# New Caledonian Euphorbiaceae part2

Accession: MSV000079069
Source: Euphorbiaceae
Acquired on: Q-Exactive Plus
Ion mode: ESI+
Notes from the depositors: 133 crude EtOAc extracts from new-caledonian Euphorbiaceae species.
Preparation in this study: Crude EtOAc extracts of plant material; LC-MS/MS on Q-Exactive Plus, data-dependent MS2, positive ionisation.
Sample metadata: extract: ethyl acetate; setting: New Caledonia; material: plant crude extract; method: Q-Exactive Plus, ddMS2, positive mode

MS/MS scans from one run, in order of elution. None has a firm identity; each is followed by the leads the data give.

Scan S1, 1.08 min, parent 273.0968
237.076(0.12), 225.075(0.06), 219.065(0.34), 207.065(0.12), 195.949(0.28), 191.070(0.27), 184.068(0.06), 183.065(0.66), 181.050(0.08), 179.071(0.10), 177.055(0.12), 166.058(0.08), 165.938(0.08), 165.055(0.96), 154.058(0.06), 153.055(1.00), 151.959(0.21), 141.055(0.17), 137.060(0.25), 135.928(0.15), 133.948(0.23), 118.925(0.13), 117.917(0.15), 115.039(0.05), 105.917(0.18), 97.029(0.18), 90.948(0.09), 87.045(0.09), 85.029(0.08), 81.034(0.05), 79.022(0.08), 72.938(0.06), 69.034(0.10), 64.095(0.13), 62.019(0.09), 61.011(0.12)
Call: By mass alone: 153.055 C8H9O3+, 141.055 C7H9O3+, 115.039 C5H7O3+, 97.029 C5H5O2+, 87.045 C4H7O2+, 85.029 C4H5O2+, 81.034 C5H5O+, 69.034 C4H5O+.

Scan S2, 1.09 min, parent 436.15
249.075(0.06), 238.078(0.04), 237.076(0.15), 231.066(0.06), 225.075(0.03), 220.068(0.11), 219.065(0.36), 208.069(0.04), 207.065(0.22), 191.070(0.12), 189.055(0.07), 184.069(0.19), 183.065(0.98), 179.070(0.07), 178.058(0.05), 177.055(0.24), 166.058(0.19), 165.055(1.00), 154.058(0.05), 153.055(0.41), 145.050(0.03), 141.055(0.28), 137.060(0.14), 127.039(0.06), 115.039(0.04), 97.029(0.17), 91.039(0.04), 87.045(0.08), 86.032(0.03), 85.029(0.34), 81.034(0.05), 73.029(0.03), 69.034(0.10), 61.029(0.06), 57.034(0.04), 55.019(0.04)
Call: By mass alone: 153.055 C8H9O3+, 141.055 C7H9O3+, 127.039 C6H7O3+, 97.029 C5H5O2+, 85.029 C4H5O2+, 69.034 C4H5O+.

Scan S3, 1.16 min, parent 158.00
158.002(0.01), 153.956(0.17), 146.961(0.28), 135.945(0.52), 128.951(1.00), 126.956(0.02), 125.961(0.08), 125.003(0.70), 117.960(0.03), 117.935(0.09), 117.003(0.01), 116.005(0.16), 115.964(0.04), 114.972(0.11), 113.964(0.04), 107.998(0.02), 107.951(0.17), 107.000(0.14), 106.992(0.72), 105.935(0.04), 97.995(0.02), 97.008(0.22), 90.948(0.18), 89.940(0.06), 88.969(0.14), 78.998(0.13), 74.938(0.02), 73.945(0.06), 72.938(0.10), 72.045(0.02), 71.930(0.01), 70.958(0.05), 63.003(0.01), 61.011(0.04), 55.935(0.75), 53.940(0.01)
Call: Reads as inorganic or metal-containing ion.

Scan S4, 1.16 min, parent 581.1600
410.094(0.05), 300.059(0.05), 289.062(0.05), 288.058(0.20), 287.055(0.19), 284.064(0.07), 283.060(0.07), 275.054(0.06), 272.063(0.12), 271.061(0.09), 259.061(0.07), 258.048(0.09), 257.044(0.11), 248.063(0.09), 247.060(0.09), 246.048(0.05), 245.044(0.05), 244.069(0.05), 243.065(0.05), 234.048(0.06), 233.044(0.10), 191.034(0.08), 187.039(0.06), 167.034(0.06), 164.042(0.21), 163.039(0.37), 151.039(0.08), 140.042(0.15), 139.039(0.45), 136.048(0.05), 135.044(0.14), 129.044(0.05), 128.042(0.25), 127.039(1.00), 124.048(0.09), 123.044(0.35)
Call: By mass alone: 139.039 C7H7O3+, 127.039 C6H7O3+, 123.044 C7H7O2+.

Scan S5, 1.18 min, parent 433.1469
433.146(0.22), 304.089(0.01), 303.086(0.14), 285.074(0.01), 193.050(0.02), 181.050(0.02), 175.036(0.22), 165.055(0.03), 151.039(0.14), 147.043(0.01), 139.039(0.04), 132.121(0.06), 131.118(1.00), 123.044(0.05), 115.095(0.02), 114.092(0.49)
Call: By mass alone: 131.118 C6H15N2O+, 114.092 C6H12NO+.

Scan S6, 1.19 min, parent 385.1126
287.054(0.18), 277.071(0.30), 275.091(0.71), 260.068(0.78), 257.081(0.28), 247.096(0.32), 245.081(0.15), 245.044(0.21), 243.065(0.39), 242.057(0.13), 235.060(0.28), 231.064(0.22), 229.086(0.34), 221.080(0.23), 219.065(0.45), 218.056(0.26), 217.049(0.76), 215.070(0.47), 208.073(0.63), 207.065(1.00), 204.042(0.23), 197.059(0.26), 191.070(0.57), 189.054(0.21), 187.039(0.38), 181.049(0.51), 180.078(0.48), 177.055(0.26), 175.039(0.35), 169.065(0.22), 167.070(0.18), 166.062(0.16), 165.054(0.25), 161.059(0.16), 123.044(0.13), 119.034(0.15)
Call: By mass alone: 123.044 C7H7O2+, 119.034 C4H7O4+.

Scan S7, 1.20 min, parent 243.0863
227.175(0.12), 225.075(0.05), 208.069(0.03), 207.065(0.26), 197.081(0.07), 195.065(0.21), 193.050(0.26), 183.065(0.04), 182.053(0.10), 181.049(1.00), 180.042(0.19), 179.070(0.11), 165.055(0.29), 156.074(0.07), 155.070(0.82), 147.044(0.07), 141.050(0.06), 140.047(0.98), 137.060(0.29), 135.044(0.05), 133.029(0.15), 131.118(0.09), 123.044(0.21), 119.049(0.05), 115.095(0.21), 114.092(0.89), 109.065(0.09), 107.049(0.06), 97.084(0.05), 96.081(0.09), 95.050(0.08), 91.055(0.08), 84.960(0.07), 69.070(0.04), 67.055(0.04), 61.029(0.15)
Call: By mass alone: 155.070 C8H11O3+, 123.044 C7H7O2+, 109.065 C7H9O+, 107.049 C7H7O+, 96.081 C6H10N+, 95.050 C6H7O+, 91.055 C7H7+.

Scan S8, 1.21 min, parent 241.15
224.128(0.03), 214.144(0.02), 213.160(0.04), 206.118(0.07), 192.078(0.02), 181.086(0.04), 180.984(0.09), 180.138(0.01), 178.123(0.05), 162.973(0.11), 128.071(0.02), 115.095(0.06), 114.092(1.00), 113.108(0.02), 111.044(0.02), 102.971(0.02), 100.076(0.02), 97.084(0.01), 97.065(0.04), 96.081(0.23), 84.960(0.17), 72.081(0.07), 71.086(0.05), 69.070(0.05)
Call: By mass alone: 96.081 C6H10N+, 72.081 C4H10N+.
